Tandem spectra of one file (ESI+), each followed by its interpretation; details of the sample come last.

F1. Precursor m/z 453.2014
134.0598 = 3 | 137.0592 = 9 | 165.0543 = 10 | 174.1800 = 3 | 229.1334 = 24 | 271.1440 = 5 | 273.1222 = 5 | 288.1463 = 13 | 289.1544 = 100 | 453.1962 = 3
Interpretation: Formula candidates: C25H29N2O6+ 0.88. Top candidate: [M+H]+ of C25H28N2O6. Assuming C25H29N2O6+: fragments: 289.1544 C16H21N2O3+, 273.1222 C15H17N2O3+, 271.1440 C16H19N2O2+, 229.1334 C14H17N2O+, 165.0543 C9H9O3+, 137.0592 C8H9O2+. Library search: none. It comes off at 4.8 min.

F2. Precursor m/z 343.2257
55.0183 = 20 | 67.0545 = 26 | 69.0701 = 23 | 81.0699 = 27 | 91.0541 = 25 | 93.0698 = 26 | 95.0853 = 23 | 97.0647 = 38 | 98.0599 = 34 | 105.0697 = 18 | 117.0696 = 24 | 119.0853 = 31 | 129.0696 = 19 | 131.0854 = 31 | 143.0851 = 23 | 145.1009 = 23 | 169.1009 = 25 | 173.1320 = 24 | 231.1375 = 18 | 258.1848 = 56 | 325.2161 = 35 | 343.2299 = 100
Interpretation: Precursor loses H2O to 325.2161. Low-mass fragments fit 173.1320 C13H17+, 169.1009 C13H13+, 145.1009 C11H13+, 143.0851 C11H11+, 131.0854 C10H11+, 129.0696 C10H9+, 119.0853 C9H11+, 117.0696 C9H9+, 105.0697 C8H9+, 98.0599 C5H8NO+, 97.0647 C6H9O+, 95.0853 C7H11+, 93.0698 C7H9+, 91.0541 C7H7+, 81.0699 C6H9+, 69.0701 C5H9+, 67.0545 C5H7+, 55.0183 C3H3O+. No confident formula. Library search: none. It comes off at 4.9 min.

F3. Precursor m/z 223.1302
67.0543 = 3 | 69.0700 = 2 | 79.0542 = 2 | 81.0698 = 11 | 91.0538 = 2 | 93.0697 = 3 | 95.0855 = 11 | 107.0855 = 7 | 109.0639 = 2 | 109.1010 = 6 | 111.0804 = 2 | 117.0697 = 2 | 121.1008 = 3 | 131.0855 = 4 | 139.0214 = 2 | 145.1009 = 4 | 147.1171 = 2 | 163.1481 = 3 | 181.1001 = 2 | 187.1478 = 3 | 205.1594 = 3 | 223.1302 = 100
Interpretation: Low-mass fragments fit 111.0804 C7H11O+, 109.1010 C8H13+, 95.0855 C7H11+, 81.0698 C6H9+, 69.0700 C5H9+, 67.0543 C5H7+. No confident formula. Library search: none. It comes off at 4.9 min.

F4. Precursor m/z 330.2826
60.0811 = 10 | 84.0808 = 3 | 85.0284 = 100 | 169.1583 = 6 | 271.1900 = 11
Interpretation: Low-mass fragments fit 169.1583 C11H21O+, 85.0284 C4H5O2+, 60.0811 C3H10N+. No confident formula. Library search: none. It comes off at 5.0 min.

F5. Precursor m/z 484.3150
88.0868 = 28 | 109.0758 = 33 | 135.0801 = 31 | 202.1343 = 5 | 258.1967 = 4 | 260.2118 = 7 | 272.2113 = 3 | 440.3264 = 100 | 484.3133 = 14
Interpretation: Low-mass fragments fit 135.0801 C9H11O+, 109.0758 C6H9N2+, 88.0868 C3H10N3+. No confident formula. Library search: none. It comes off at 5.1 min.

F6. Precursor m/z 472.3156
80.0495 = 3 | 95.0857 = 3 | 107.0601 = 53 <C6H7N2+> | 249.1834 = 4 | 313.2271 = 10 <C20H29N2O+> | 355.2375 = 100 <C22H31N2O2+> | 472.3162 = 55 <C27H42N3O4+ precursor>
Interpretation: Best ion formula, uncertain: C27H42N3O4+. Another ion of the same compound would help confirm this. It comes off at 5.1 min.

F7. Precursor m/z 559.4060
84.0444 = 34 <C4H6NO+> | 112.0755 = 20 <C6H10NO+> | 113.0707 = 57 <C5H9N2O+> | 125.0707 = 13 <C6H9N2O+> | 135.0913 = 14 <C8H11N2+> | 136.0755 = 26 <C8H10NO+> | 151.0863 = 14 <C8H11N2O+> | 153.1021 = 17 <C8H13N2O+> | 167.0813 = 17 <C8H11N2O2+> | 178.0973 = 13 <C9H12N3O+> | 179.0813 = 30 <C9H11N2O2+> | 196.1077 = 53 <C9H14N3O2+> | 197.0916 = 12 <C9H13N2O3+> | 214.1183 = 26 <C9H16N3O3+> | 215.1025 = 9 <C9H15N2O4+> | 232.1289 = 59 <C9H18N3O4+> | 428.2890 = 9 <C25H38N3O3+> | 446.3004 = 28 <C25H40N3O4+> | 464.3110 = 71 <C25H42N3O5+ loss of C3H13NO2> | 482.3215 = 100 <C25H44N3O6+ loss of C3H11NO> | 514.3474 = 60 <C26H48N3O7+ loss of C2H7N> | 559.4062 = 14 <C28H55N4O7+ precursor>
Interpretation: Best ion formula, uncertain: C28H55N4O7+. It comes off at 5.1 min.

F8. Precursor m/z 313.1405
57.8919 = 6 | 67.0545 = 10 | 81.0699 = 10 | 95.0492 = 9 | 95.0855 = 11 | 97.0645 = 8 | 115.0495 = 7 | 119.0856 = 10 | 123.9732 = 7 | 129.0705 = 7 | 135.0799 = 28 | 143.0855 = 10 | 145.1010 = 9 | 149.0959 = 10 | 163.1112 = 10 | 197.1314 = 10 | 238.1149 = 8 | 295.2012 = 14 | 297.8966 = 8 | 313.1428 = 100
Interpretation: Low-mass fragments fit 163.1112 C11H15O+, 149.0959 C10H13O+, 145.1010 C11H13+, 143.0855 C11H11+, 135.0799 C9H11O+, 119.0856 C9H11+, 115.0495 C4H7N2O2+, 97.0645 C6H9O+, 95.0855 C7H11+, 95.0492 C6H7O+, 81.0699 C6H9+, 67.0545 C5H7+. No confident formula. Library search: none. It comes off at 5.2 min.

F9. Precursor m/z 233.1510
68.9655 = 3 | 81.0700 = 4 <C6H9+> | 91.0540 = 10 <C7H7+> | 93.0699 = 6 <C7H9+> | 95.0852 = 3 <C7H11+> | 105.0696 = 4 <C8H9+> | 109.1015 = 3 <C8H13+> | 110.0713 = 17 | 111.0744 = 8 | 117.0696 = 7 <C9H9+> | 119.0854 = 9 <C9H11+> | 121.1012 = 3 <C9H13+> | 131.0852 = 9 <C10H11+> | 133.1013 = 4 <C10H13+> | 145.1018 = 4 <C11H13+ loss of C2H9NaO2> | 159.1165 = 5 <C12H15+ loss of CH7NaO2> | 173.1322 = 5 <C13H17+ loss of H5NaO2> | 187.1477 = 4 | 197.1319 = 3 | 215.1427 = 4 | 215.1798 = 5 | 233.1512 = 100 <C13H22NaO2+ precursor>
Interpretation: Best ion formula, uncertain: C13H22NaO2+. Possibly formed in the source. It comes off at 5.2 min.

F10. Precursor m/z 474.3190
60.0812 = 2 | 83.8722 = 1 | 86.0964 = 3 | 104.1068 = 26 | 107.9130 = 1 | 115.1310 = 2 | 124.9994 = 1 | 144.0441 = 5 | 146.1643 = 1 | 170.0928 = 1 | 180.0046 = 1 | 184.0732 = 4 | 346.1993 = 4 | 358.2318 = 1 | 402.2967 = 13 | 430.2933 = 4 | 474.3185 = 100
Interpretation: Low-mass fragments fit 104.1068 C5H14NO+, 86.0964 C5H12N+, 60.0812 C3H10N+. No confident formula. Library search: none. It comes off at 5.3 min.

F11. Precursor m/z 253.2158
55.0547 = 6 <C4H7+> | 57.0704 = 26 <C4H9+> | 67.0545 = 10 <C5H7+> | 69.0700 = 12 <C5H9+> | 81.0699 = 22 <C6H9+> | 83.0855 = 11 <C6H11+> | 85.1012 = 6 <C6H13+> | 95.0855 = 24 <C7H11+> | 97.1013 = 9 <C7H13+> | 98.9841 = 100 | 107.0857 = 6 <C8H11+> | 109.1010 = 12 <C8H13+> | 113.0955 = 7 <C7H13O+> | 121.1010 = 7 <C9H13+> | 127.1116 = 8 <C8H15O+> | 133.1010 = 7 <C10H13+> | 137.0965 = 6 <C9H13O+> | 137.1317 = 8 <C10H17+> | 179.1430 = 10 <C12H19O+ loss of C4H10O> | 217.1941 = 7 <C16H25+ loss of 2 H2O> | 235.2054 = 7 <C16H27O+ loss of H2O> | 253.2164 = 8 <C16H29O2+ precursor>
Interpretation: Ion formula C16H29O2+; adduct and structure open. It comes off at 5.3 min.

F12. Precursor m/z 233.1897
81.0698 = 13 <C6H9+> | 91.0541 = 19 <C7H7+> | 95.0856 = 8 <C7H11+> | 99.0802 = 12 <C6H11O+> | 105.0698 = 16 <C8H9+> | 107.0853 = 15 <C8H11+> | 109.1012 = 8 <C8H13+> | 110.0711 = 31 | 111.0744 = 17 | 119.0850 = 23 <C9H11+> | 121.1010 = 16 <C9H13+> | 131.0858 = 17 <C10H11+> | 133.1008 = 15 <C10H13+> | 135.1166 = 13 <C10H15+ loss of C6H10O> | 145.1009 = 13 <C11H13+ loss of C5H12O> | 147.1168 = 8 <C11H15+ loss of C5H10O> | 149.0959 = 16 <C10H13O+ loss of C6H12> | 149.1322 = 7 <C11H17+ loss of C5H8O> | 159.1170 = 17 <C12H15+ loss of C4H10O> | 173.1323 = 18 <C13H17+ loss of C3H8O> | 215.1796 = 25 <C16H23+ loss of H2O> | 233.1896 = 100 <C16H25O+ precursor>
Interpretation: Ion formula C16H25O+; adduct and structure open. It comes off at 5.4 min.

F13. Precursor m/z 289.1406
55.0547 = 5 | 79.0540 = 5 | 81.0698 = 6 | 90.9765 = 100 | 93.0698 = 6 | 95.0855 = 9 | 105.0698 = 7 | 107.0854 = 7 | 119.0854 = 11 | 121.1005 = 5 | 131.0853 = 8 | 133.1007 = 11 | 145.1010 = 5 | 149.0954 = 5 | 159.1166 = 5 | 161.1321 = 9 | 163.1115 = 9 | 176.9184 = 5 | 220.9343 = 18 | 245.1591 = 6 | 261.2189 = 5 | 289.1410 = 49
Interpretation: Ion formula C15H22NaO4+; adduct and structure open. Another ion of the same compound would help confirm this. It comes off at 5.5 min.

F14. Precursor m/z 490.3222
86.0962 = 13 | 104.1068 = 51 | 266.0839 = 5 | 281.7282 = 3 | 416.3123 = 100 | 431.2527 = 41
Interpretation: Low-mass fragments fit 104.1068 C5H14NO+, 86.0962 C5H12N+. No confident formula. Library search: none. It comes off at 6.1 min.

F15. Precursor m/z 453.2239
62.0603 = 4 | 83.0854 = 2 <C6H11+> | 91.9821 = 2 | 171.0624 = 12 <C6H12NaO4+> | 173.0207 = 3 <C8H6NaO3+> | 173.0787 = 4 <C6H14NaO4+> | 453.2238 = 100 <C25H34NaO6+ precursor>
Interpretation: Best ion formula, uncertain: C25H34NaO6+. It comes off at 6.3 min.

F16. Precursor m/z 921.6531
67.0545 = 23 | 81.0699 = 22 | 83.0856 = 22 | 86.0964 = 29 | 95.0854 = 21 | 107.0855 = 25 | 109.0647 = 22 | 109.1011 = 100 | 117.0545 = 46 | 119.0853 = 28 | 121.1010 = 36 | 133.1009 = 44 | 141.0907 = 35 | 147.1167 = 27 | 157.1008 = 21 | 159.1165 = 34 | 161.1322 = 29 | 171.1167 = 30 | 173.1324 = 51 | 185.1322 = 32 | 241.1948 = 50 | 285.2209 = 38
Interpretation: Low-mass fragments fit 173.1324 C13H17+, 171.1167 C13H15+, 161.1322 C12H17+, 159.1165 C12H15+, 157.1008 C12H13+, 147.1167 C11H15+, 141.0907 C8H13O2+, 133.1009 C10H13+, 121.1010 C9H13+, 119.0853 C9H11+, 117.0545 C5H9O3+, 109.1011 C8H13+, 109.0647 C7H9O+, 107.0855 C8H11+, 95.0854 C7H11+, 86.0964 C5H12N+, 83.0856 C6H11+, 81.0699 C6H9+, 67.0545 C5H7+. No confident formula. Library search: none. It comes off at 6.3 min.

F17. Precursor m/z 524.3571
67.0546 = 17 <C5H7+> | 69.0701 = 21 <C5H9+> | 81.0699 = 22 <C6H9+> | 95.0853 = 19 <C7H11+> | 98.0599 = 49 <C5H8NO+> | 100.0756 = 47 <C5H10NO+> | 145.1011 = 28 <C11H13+> | 163.1116 = 48 <C11H15O+> | 173.0959 = 79 <C12H13O+> | 179.1066 = 21 <C11H15O2+> | 180.1377 = 20 <C11H18NO+> | 190.1223 = 100 <C12H16NO+> | 191.1062 = 52 <C12H15O2+> | 208.1329 = 48 <C12H18NO2+> | 209.1170 = 25 <C12H17O3+> | 226.1432 = 25 <C12H20NO3+> | 236.2005 = 44 <C15H26NO+> | 251.1273 = 42 <C14H19O4+> | 414.2994 = 19 <C26H40NO3+> | 432.3099 = 34 <C26H42NO4+ loss of C3H8O3> | 492.3313 = 84 <C28H46NO6+ loss of CH4O> | 524.3576 = 21 <C29H50NO7+ precursor>
Interpretation: Likely formula C29H49NO7 ([M+H]+, ion C29H50NO7+). It comes off at 6.5 min.

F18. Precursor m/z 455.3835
51.0168 = 6 | 70.0653 = 29 <C4H8N+> | 70.9008 = 6 | 86.0965 = 12 <C5H12N+> | 107.0854 = 7 <C8H11+> | 115.0865 = 100 <C5H11N2O+> | 116.0704 = 15 <C5H10NO2+> | 157.0978 = 8 <C7H13N2O2+> | 193.8907 = 7 | 254.1345 = 8 | 437.3684 = 8
Interpretation: Likely formula C26H50N2O4 ([M+H]+, ion C26H51N2O4+). It comes off at 6.7 min.

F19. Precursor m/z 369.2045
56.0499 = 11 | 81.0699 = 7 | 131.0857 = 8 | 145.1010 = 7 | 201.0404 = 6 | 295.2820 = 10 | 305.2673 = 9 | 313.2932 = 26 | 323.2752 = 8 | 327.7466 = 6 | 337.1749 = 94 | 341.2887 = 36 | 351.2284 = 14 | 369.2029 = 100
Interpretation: Low-mass fragments fit 145.1010 C11H13+, 131.0857 C10H11+, 81.0699 C6H9+, 56.0499 C3H6N+. No confident formula. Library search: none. It comes off at 6.8 min.

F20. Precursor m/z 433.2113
81.0335 = 5 <C5H5O+> | 95.0489 = 7 <C6H7O+> | 95.0853 = 5 <C7H11+> | 96.0522 = 3 | 131.0851 = 5 <C10H11+> | 135.0803 = 22 <C9H11O+> | 136.0838 = 9 | 145.1012 = 4 | 146.1044 = 3 | 153.0548 = 3 | 159.1167 = 8 <C12H15+> | 160.1200 = 5 | 165.0906 = 4 | 285.1462 = 32 <C16H22NaO3+> | 299.1611 = 5 <C17H24NaO3+> | 397.2345 = 100 <C23H34NaO4+ loss of HCl> | 433.2108 = 25 <C23H35ClNaO4+ precursor>
Interpretation: Likely formula C23H35ClO4 ([M+Na]+, ion C23H35ClNaO4+). It comes off at 6.9 min.

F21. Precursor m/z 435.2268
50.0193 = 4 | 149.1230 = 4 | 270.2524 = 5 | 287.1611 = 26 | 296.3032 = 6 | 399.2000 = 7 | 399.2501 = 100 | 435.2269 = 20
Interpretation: Precursor loses HCl to 399.2501. No confident formula. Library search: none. It comes off at 7.1 min.

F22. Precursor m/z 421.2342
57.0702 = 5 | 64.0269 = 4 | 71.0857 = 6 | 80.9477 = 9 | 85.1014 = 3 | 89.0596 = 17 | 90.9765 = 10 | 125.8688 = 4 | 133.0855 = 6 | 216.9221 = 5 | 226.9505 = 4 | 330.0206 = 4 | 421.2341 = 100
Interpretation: Ion formula C25H34NaO4+; adduct and structure open. Another ion of the same compound would help confirm this. It comes off at 7.3 min.

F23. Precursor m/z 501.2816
52.9653 = 5 | 82.1033 = 5 | 93.0745 = 5 | 125.0207 = 17 <C4H6NaO3+> | 125.9180 = 6 | 172.0869 = 6 | 249.1465 = 16 <C13H22NaO3+> | 497.8009 = 6 | 501.2804 = 100 <C27H42NaO7+ precursor>
Interpretation: Best ion formula, uncertain: C27H42NaO7+. It comes off at 7.9 min.

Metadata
Source given for the study: environmental samples
Mass spectrometer: Q Exactive
Method: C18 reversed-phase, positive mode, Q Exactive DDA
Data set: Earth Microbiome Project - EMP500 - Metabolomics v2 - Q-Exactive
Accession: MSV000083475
